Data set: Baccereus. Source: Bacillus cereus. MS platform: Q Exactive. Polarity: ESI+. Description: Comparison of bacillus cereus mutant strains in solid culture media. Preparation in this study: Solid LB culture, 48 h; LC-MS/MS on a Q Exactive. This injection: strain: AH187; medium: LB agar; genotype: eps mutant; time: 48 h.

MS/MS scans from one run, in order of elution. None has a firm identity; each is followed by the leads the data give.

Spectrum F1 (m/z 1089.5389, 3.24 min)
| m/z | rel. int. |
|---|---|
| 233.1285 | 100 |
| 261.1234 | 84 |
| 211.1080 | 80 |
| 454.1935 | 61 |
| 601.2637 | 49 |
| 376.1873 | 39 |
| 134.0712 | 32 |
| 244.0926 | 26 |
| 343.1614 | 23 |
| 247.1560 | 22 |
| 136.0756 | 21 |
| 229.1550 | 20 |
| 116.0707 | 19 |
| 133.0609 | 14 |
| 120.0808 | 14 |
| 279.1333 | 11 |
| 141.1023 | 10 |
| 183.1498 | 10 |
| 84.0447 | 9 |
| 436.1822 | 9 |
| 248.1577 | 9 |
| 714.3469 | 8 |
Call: Small ions: 141.1023 C7H13N2O+, 136.0756 C8H10NO+, 134.0712 C7H8N3+, 120.0808 C8H10N+, 116.0707 C5H10NO2+, 84.0447 C4H6NO+. Commonly read as 136.0756 (tyrosine immonium), though other structures fit.

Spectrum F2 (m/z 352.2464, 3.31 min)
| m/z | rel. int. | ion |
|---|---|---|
| 352.2465 | 100 | C18H35NNaO4+ (precursor) |
| 166.0840 | 30 | C7H13NNaO2+ |
| 238.1348 | 5 |  |
| 237.1266 | 4 |  |
| 91.9147 | 1 |  |
| 350.2502 | 1 |  |
| 104.8767 | 1 |  |
| 295.9486 | 1 |  |
| 301.7109 | 1 |  |
| 330.7929 | 1 |  |
| 120.0798 | 1 |  |
Call: Tentative composition C18H35NNaO4+. This scan alone may not settle the call. (p = 0.70)

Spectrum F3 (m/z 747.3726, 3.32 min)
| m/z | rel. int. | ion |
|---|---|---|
| 233.1287 | 100 | C13H17N2O2+ |
| 261.1234 | 36 | C14H17N2O3+ |
| 86.0966 | 27 | C5H12N+ |
| 116.0707 | 13 | C5H10NO2+ |
| 376.1870 | 13 | C19H26N3O5+ |
| 136.0758 | 11 | C8H10NO+ |
| 469.2451 | 8 |  |
| 279.1340 | 5 | C14H19N2O4+ |
| 372.1921 | 4 | C20H26N3O4+ |
| 231.1132 | 3 |  |
| 441.2491 | 2 |  |
| 164.0710 | 2 |  |
| 346.2134 | 2 |  |
| 604.3131 | 2 |  |
| 120.0808 | 2 |  |
| 183.1495 | 1 |  |
| 211.1444 | 1 |  |
| 341.1849 | 1 |  |
| 344.1966 | 1 |  |
Call: Likely formula C39H50N6O9 ([M+H]+, ion C39H51N6O9+). (p = 0.86)

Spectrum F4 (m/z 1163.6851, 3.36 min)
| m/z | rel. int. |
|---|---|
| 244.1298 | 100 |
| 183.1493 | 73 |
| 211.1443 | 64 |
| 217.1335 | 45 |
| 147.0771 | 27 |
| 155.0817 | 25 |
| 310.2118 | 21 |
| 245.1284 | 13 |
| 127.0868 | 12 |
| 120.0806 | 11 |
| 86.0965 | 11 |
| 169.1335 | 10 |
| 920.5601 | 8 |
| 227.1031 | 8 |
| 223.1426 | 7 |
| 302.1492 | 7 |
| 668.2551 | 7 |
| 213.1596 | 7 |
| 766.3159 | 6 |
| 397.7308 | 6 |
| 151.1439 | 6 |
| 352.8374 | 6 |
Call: Small ions: 169.1335 C9H17N2O+, 155.0817 C7H11N2O2+, 147.0771 C5H11N2O3+, 127.0868 C6H11N2O+, 120.0806 C8H10N+, 86.0965 C5H12N+.

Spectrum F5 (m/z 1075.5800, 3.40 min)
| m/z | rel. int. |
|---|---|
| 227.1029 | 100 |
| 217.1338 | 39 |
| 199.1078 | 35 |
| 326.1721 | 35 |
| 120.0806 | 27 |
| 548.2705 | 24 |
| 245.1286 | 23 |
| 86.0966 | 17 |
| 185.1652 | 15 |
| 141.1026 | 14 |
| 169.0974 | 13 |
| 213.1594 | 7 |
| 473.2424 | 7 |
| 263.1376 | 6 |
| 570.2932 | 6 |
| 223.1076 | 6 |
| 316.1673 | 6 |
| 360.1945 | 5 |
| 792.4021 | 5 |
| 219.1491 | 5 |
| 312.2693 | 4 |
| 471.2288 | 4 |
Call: Small ions: 169.0974 C8H13N2O2+, 141.1026 C7H13N2O+, 120.0806 C8H10N+, 86.0966 C5H12N+. Commonly read as 120.0806 (phenylalanine immonium), 86.0966 (leucine or isoleucine immonium), though other structures fit.

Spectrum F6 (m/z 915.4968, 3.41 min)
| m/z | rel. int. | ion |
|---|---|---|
| 229.1549 | 100 | C11H21N2O3+ |
| 383.2296 | 82 |  |
| 261.1598 | 59 | C15H21N2O2+ |
| 289.1545 | 47 | C16H21N2O3+ |
| 162.0916 | 39 | C10H12NO+ |
| 217.1338 | 27 | C13H17N2O+ |
| 155.0816 | 25 | C7H11N2O2+ |
| 286.1766 | 20 |  |
| 627.3519 | 18 |  |
| 127.0867 | 12 | C6H11N2O+ |
| 245.1328 | 10 |  |
| 183.1496 | 10 | C10H19N2O+ |
| 98.0966 | 10 | C6H12N+ |
| 110.0715 | 9 | C5H8N3+ |
| 386.2071 | 9 | C21H28N3O4+ |
| 399.2036 | 7 |  |
| 190.1230 | 6 | C12H16NO+ |
| 120.0808 | 6 | C8H10N+ |
| 337.2228 | 5 |  |
| 86.0967 | 5 | C5H12N+ |
| 252.1338 | 5 | C12H18N3O3+ |
| 364.2353 | 4 | C18H30N5O3+ |
Call: Likely formula C48H66N8O10 ([M+H]+, ion C48H67N8O10+). (p = 0.73)

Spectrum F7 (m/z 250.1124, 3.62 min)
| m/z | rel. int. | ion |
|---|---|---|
| 182.0497 | 100 | C6H8N5S+ loss of C5H8 |
| 250.1123 | 47 | C11H16N5S+ (precursor) |
| 194.0496 | 19 | C7H8N5S+ loss of C4H8 |
| 134.0461 | 4 | C5H4N5+ |
| 165.0231 | 3 |  |
Call: [M+H]+ of C11H15N5S; best candidate, uncertain: N-(3-methylbut-2-enyl)-2-methylsulfanyl-7H-purin-6-amine, CSc1nc(NCC=C(C)C)c2[nH]cnc2n1. (p = 0.61).
Candidates for C11H15N5S [M+H]+, with the chance of each: 0.61 N-(3-methylbut-2-enyl)-2-methylsulfanyl-7H-purin-6-amine, CSc1nc(NCC=C(C)C)c2[nH]cnc2n1; 0.39 none of these

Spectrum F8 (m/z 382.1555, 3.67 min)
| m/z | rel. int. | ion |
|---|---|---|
| 250.1123 | 100 | C11H16N5S+ (piece *n1cnc2c(NCC=C(C)C)nc(SC)nc21) |
| 182.0494 | 71 | C6H8N5S+ |
| 382.1547 | 53 | C16H24N5O4S+ (precursor) |
| 194.0493 | 33 |  |
| 150.0937 | 3 |  |
| 131.0014 | 3 |  |
Call: Likely CSc1nc(NCC=C(C)C)c2ncn(C3OC(CO)C(O)C3O)c2n1 (C16H23N5O4S, [M+H]+). Likely class: Purine nucleosides. (p = 0.77).
Candidates for C16H23N5O4S [M+H]+, with the chance of each: 0.77 CSc1nc(NCC=C(C)C)c2ncn(C3OC(CO)C(O)C3O)c2n1; 0.23 none of these

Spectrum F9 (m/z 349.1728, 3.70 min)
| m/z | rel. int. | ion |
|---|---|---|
| 349.1725 | 100 | C16H26N2NaO5+ (precursor) |
| 252.1208 | 24 | C11H19NNaO4+ loss of C5H7NO |
| 120.0807 | 13 | C8H10N+ |
| 138.0522 | 9 | C5H9NNaO2+ |
| 166.0867 | 6 | C9H12NO2+ |
| 86.0964 | 6 | C5H12N+ |
| 106.9022 | 2 |  |
| 107.0348 | 1 | C3H7O4+ |
Call: Tentative composition C16H26N2NaO5+. Another ion of the same compound would help confirm this. (p = 0.68)

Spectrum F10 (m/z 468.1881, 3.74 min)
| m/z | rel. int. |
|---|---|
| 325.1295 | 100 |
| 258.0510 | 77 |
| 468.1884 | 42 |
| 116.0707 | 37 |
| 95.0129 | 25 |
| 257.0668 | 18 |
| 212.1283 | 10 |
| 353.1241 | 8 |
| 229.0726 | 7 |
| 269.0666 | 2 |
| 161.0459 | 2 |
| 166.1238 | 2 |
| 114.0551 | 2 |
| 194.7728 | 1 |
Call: Small ions: 116.0707 C5H10NO2+, 95.0129 C5H3O2+.

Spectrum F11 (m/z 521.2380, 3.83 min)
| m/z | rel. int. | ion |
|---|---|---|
| 521.2369 | 100 | C26H34N4NaO6+ (precursor) |
| 408.1533 | 91 | C20H23N3NaO5+ |
| 311.0984 | 20 | C12H15N4O6+ |
| 227.2020 | 2 |  |
| 321.0731 | 2 |  |
| 202.9247 | 2 |  |
| 100.1220 | 2 |  |
Call: Tentative composition C26H34N4NaO6+. This scan alone may not settle the call. (p = 0.79)

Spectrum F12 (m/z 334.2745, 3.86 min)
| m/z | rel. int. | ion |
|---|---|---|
| 334.2742 | 100 | C21H36NO2+ (precursor) |
| 91.0544 | 43 | C7H7+ |
| 242.2118 | 24 | C14H28NO2+ loss of C7H8 |
| 120.0808 | 1 |  |
Call: Composition C21H36NO2+; not identified further. (p = 0.99).
Candidates, with the chance of each: 0.30 benzyl-(2-decoxy-2-oxoethyl)-dimethylazanium, CCCCCCCCCCOC(=O)C[N+](C)(C)Cc1ccccc1 as [M]+; 0.10 benzyl N-tridecylcarbamate, CCCCCCCCCCCCCNC(=O)OCc1ccccc1 as [M+H]+; 0.07 benzyl-dimethyl-(3-nonoxy-3-oxopropyl)azanium, CCCCCCCCCOC(=O)CC[N+](C)(C)Cc1ccccc1 as [M]+; 0.53 none of these

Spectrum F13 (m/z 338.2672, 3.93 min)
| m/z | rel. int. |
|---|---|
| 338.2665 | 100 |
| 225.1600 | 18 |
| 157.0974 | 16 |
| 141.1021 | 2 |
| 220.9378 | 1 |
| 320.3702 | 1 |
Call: No confident match or formula.

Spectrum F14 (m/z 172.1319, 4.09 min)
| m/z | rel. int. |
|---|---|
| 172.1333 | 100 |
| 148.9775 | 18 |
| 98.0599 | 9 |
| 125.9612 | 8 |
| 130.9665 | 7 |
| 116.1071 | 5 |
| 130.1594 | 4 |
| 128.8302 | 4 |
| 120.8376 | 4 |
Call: Small ions: 116.1071 C6H14NO+, 98.0599 C5H8NO+.

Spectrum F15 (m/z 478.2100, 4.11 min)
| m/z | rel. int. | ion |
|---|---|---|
| 335.1503 | 100 | C19H19N4O2+ |
| 268.0715 | 88 | C14H10N3O3+ |
| 105.0336 | 59 | C7H5O+ |
| 116.0705 | 32 | C5H10NO2+ |
| 478.2070 | 32 | C25H28N5O5+ (precursor) |
| 267.0873 | 12 | C14H11N4O2+ |
| 231.1243 | 10 | C12H15N4O+ |
| 212.1281 | 5 | C11H18NO3+ |
| 363.1433 | 4 |  |
| 379.0550 | 3 |  |
| 418.8679 | 3 |  |
| 448.7841 | 2 |  |
| 232.0781 | 2 |  |
| 81.9146 | 2 |  |
| 195.2298 | 2 |  |
Call: Tentative composition C25H28N5O5+. Likely class: Carboxylic acids and derivatives. (p = 0.58)

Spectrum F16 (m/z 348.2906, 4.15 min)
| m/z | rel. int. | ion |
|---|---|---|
| 348.2900 | 100 | C22H38NO2+ (precursor) |
| 91.0543 | 40 | C7H7+ |
| 256.2271 | 24 | C15H30NO2+ loss of C7H8 |
Call: Likely formula C22H38NO2 ([M]+, ion C22H38NO2+). Likely class: Benzene and substituted derivatives. (p = 0.97).
Candidates for C22H38NO2 [M]+, with the chance of each: 0.16 C[N+](C)(CCCCCCCCCCCCC(=O)O)Cc1ccccc1 (in silico); 0.07 Benzyl-(1-methoxycarbonyl-undecyl)-dimethyl-ammonium, CCCCCCCCCCC(C(=O)OC)[N+](C)(C)Cc1ccccc1; 0.77 none of these

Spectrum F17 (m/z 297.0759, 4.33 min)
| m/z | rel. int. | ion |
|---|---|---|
| 297.0756 | 100 | C17H13O5+ (precursor) |
| 282.0522 | 49 | C16H10O5+• |
| 130.0653 | 24 |  |
| 232.9283 | 6 |  |
| 250.9382 | 3 |  |
| 176.9386 | 1 |  |
| 204.9337 | 1 |  |
| 158.9281 | 1 |  |
| 239.0706 | 1 |  |
| 253.0508 | 1 |  |
| 84.9597 | 1 |  |
Call: Tentative composition C17H13O5+. (p = 0.51)

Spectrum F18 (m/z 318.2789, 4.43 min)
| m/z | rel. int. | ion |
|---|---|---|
| 318.2780 | 100 | C21H36NO+ (precursor) |
| 91.0543 | 47 | C7H7+ |
| 226.2168 | 24 | C14H28NO+ loss of C7H8 |
| 183.1750 | 8 | C12H23O+ |
| 256.2628 | 6 |  |
| 134.0961 | 4 | C9H12N+ |
| 136.1116 | 4 | C9H14N+ |
| 84.0808 | 2 | C5H10N+ |
| 95.0855 | 2 | C7H11+ |
| 81.0700 | 2 |  |
| 113.0958 | 2 |  |
| 85.1012 | 1 |  |
| 210.2220 | 1 |  |
| 217.7792 | 1 |  |
| 111.0831 | 1 |  |
| 307.2041 | 1 |  |
| 259.7220 | 1 |  |
| 94.1261 | 1 |  |
| 104.9791 | 1 |  |
Call: Likely formula C21H36NO ([M]+, ion C21H36NO+). Likely class: Benzene and substituted derivatives. (p = 0.85).
Candidates for C21H36NO [M]+, with the chance of each: 0.18 CCCCCCC(=O)CCCCC[N+](C)(C)Cc1ccccc1 (in silico); 0.82 none of these

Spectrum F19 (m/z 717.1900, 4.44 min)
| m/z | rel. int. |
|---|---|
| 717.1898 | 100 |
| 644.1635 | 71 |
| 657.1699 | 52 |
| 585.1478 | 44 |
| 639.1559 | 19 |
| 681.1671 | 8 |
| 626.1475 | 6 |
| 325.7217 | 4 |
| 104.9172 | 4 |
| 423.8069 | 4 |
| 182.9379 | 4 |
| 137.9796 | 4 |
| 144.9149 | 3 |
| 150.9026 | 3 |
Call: Neutral losses: 2 H2O to 681.1671, C2H4O2 to 657.1699, C5H8O4 to 585.1478.

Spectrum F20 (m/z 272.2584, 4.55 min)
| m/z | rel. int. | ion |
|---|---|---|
| 254.2480 | 100 | C16H32NO+ loss of H2O |
| 272.2584 | 31 | C16H34NO2+ (precursor) |
| 100.0757 | 14 | C5H10NO+ |
| 192.9114 | 7 |  |
| 86.0601 | 7 | C4H8NO+ |
| 195.1375 | 6 |  |
| 84.9598 | 4 |  |
| 255.1593 | 4 |  |
| 248.9004 | 3 |  |
| 174.9003 | 3 |  |
| 266.9106 | 3 |  |
| 210.9218 | 1 |  |
| 86.0967 | 1 |  |
| 104.1071 | 1 |  |
| 220.9069 | 1 |  |
Call: Likely formula C16H33NO2 ([M+H]+, ion C16H34NO2+). (p = 0.78).
Candidates for C16H33NO2 [M+H]+, with the chance of each: 0.11 CCCCCCCCCCCCN1CCOC(O)C1 (in silico); 0.89 none of these

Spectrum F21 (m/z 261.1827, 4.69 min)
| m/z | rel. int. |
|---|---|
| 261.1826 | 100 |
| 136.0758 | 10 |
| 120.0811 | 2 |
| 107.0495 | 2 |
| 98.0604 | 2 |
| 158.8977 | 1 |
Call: Small ions: 98.0604 C5H8NO+.

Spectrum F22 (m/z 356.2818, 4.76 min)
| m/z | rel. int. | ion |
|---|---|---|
| 296.2583 | 100 | C18H34NO2+ loss of C2H4O2 |
| 250.2532 | 40 | C17H32N+ |
| 278.2473 | 14 | C18H32NO+ loss of C2H6O3 |
| 297.2427 | 12 | C18H33O3+ loss of C2H5NO |
| 338.2694 | 11 | C20H36NO3+ loss of H2O |
| 251.2364 | 8 | C17H31O+ |
| 91.0545 | 7 | C7H7+ |
| 310.2737 | 6 | C19H36NO2+ loss of CH2O2 |
| 279.2307 | 5 |  |
| 292.2631 | 4 | C19H34NO+ loss of CH2O2 + H2O |
| 95.0858 | 3 |  |
| 121.1011 | 2 |  |
| 97.0650 | 1 |  |
| 268.2633 | 1 |  |
| 109.1015 | 1 |  |
Call: Tentative composition C20H38NO4+. (p = 0.77)
